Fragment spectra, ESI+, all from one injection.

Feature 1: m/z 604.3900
strong (>30%): 263.1643 [C16H23O3+] 207.1013 [C12H15O3+] 177.1275 [C12H17O+] 87.0442 [C4H7O2+]
medium (5-30%): 180.1019 [C10H14NO2+] 163.0751 [C10H11O2+] 140.0678 121.0646 [C8H9O+] 95.0854 [C7H11+] 81.0699 [C6H9+]
-> [M+NH4]+ of C34H50O8; best candidate, uncertain: Cc1cc(CCC(=O)OCCOCCOCCOC(=O)CCc2cc(C)c(O)c(C(C)(C)C)c2)cc(C(C)(C)C)c1O. Class: Benzene and substituted derivatives. RT = 297 s.
Candidates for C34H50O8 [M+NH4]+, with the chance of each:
  Cc1cc(CCC(=O)OCCOCCOCCOC(=O)CCc2cc(C)c(O)c(C(C)(C)C)c2)cc(C(C)(C)C)c1O: 0.58
  not listed: 0.42

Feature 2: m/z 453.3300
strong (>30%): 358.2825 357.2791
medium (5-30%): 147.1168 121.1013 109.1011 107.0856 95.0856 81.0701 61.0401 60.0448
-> Small ions: 147.1168 C11H15+, 109.1011 C8H13+, 107.0856 C8H11+, 95.0856 C7H11+, 81.0701 C6H9+, 60.0448 C2H6NO+. Tentative formulas, best first: C25H45N2O5+ (100% of fragment height). RT = 297 s

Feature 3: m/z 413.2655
strong (>30%): 413.2663 [C24H38NaO4+ precursor]
medium (5-30%): 355.2633
weak (<5%): 373.2736 337.2523 213.1636 [C16H21+] 159.1169 [C12H15+] 147.1167 [C11H15+] 145.1012 [C11H13+] 135.1167 [C10H15+] 107.0855 [C8H11+]
-> Likely formula C24H38O4 ([M+Na]+, ion C24H38NaO4+). Class: Steroids and steroid derivatives. RT = 299 s.
Candidates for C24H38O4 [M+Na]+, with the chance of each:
  Apocholic acid, CC(CCC(=O)O)C1CCC2=C3CCC4CC(O)CCC4(C)C3CC(O)C21C: 0.21
  3a,7k-chenodeoxy-cholic-acid, CC(CCC(=O)O)C1CCC2C3C(=O)CC4CC(O)CCC4(C)C3CCC12C: 0.19
  6beta-Hydroxy-3-oxo-5beta-cholan-24-oic Acid, CC(CCC(=O)O)C1CCC2C3CC(O)C4CC(=O)CCC4(C)C3CCC12C: 0.06
  3beta-Hydroxy-11-oxo-5beta-cholan-24-oic Acid, CC(CCC(=O)O)C1CCC2C3CCC4CC(O)CCC4(C)C3C(=O)CC12C: 0.06
  not listed: 0.48

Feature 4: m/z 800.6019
strong (>30%): 408.3108 [C24H42NO4+] 373.2738 [C24H37O3+] 356.2666 355.2633 [C24H35O2+] 337.2522 [C24H33O+]
medium (5-30%): 409.3140 374.2772 357.2775 [C24H37O2+] 338.2556 319.2418 [C24H31+]
-> Best ion formula, uncertain: C48H82NO8+. Another ion of the same compound would help confirm this. RT = 299 s

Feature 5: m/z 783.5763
strong (>30%): 357.2789 [C24H37O2+] 355.2633 [C24H35O2+]
medium (5-30%): 374.2772 373.2740 [C24H37O3+] 358.2821 356.2667 339.2682 [C24H35O+] 338.2558 337.2523 [C24H33O+] 215.1797 [C16H23+]
-> [M+H]+ of C48H78O8; a weak lead is CC(CCC(=O)O)C1CCC2C3C(O)CC4CC(OC(=O)CCC(C)C5CCC6C7C(O)CC8CC(O)CCC8(C)C7CC(O)C56C)CCC4(C)C3CCC12C or something close to it. RT = 299 s.
Candidates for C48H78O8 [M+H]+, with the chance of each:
  CC(CCC(=O)O)C1CCC2C3C(O)CC4CC(OC(=O)CCC(C)C5CCC6C7C(O)CC8CC(O)CCC8(C)C7CC(O)C56C)CCC4(C)C3CCC12C: 0.38
  CC(CCC(=O)OC1CCC2(C)C(C1)CC(O)C1C2CC(O)C2(C)C(C(C)CCC(=O)O)CCC12)C1CCC2C3CCC4CC(O)CCC4(C)C3CC(O)C12C: 0.10
  CC(CCC(=O)OC1CCC2(C)C(C1)CC(O)C1C2CC(O)C2(C)C(C(C)CCC(=O)O)CCC12)C1CCC2C3C(O)CC4CC(O)CCC4(C)C3CCC12C: 0.07
  not listed: 0.45

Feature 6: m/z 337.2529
strong (>30%): 337.2534 [C24H33O+ precursor]
medium (5-30%): 319.2423 [C24H31+ loss of H2O] 267.2115 [C20H27+ loss of C4H6O] 213.1638 [C16H21+ loss of C8H12O] 211.1483 [C16H19+ loss of C8H14O] 159.1170 [C12H15+ loss of C12H18O] 152.0788 151.0755 121.1012 95.0856 [C7H11+]
-> Best ion formula, uncertain: C24H33O+. May be an in-source fragment. RT = 299 s

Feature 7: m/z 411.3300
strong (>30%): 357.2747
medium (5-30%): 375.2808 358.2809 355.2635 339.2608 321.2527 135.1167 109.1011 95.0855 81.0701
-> Best ion formula, uncertain: C24H44NO4+. The selected precursor is its M+1 isotope peak. RT = 300 s

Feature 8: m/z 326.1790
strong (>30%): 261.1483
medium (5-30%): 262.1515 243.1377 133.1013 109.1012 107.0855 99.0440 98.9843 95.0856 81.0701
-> Small ions: 109.1012 C8H13+, 107.0855 C8H11+, 95.0856 C7H11+, 81.0701 C6H9+. Tentative formulas, best first: C17H28NO3S+ (84% of fragment height). RT = 302 s

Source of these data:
Species: Rattus norvegicus
Acquired on: Q Exactive
Material: feces
Data set: ONR RatStudy
Tags: Sleep Deprivation
